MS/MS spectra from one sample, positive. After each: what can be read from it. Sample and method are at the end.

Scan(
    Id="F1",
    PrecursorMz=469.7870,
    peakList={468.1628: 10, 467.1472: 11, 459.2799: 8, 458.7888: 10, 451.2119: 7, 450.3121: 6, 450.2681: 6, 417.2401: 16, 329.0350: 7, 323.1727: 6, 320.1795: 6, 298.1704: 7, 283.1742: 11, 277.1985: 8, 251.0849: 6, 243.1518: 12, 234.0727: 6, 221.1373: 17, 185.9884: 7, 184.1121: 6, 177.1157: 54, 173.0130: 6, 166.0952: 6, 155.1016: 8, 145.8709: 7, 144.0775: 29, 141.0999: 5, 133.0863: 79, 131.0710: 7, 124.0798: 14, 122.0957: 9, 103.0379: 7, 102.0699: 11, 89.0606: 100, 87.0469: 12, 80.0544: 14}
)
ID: Low-mass fragments fit 133.0863 C6H13O3+, 131.0710 C6H11O3+, 122.0957 C8H12N+, 103.0379 C4H7O3+. No confident formula. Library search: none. Observed at 207 s.

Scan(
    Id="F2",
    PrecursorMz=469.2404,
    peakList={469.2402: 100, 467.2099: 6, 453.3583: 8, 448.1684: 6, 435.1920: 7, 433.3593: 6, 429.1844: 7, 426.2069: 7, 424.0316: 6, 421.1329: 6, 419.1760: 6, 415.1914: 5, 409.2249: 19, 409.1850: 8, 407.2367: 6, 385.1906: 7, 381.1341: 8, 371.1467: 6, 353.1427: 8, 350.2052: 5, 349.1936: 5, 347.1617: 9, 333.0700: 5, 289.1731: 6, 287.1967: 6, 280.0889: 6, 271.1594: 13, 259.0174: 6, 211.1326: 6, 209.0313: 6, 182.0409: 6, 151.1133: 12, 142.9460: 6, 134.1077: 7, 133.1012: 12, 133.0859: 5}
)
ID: Low-mass fragments fit 133.1012 C10H13+, 133.0859 C6H13O3+. No confident formula. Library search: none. Observed at 339 s.

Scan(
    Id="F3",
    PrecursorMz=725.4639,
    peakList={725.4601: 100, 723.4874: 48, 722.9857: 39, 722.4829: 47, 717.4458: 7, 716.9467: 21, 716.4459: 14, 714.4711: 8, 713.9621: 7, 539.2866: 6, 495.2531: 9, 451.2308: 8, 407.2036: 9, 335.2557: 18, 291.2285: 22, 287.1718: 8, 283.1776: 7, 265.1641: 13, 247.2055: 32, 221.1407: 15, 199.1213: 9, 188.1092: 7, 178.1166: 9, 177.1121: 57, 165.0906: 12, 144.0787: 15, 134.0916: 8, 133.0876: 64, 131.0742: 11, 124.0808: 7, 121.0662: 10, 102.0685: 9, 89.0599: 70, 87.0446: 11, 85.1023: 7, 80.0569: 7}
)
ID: Low-mass fragments fit 89.0599 C4H9O2+, 87.0446 C4H7O2+. No confident formula. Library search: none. Observed at 374 s.

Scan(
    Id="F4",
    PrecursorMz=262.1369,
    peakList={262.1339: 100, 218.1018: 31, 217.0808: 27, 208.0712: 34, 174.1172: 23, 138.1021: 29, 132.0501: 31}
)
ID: Ion formula probably C14H20N3S+. Observed at 600 s.

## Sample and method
Species: Homo sapiens
Instrument: maXis
Study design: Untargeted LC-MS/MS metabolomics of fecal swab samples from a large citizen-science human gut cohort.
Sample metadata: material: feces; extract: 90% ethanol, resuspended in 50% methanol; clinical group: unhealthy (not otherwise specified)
Data set: AmericanGut3K dataset
Tags: Fecal
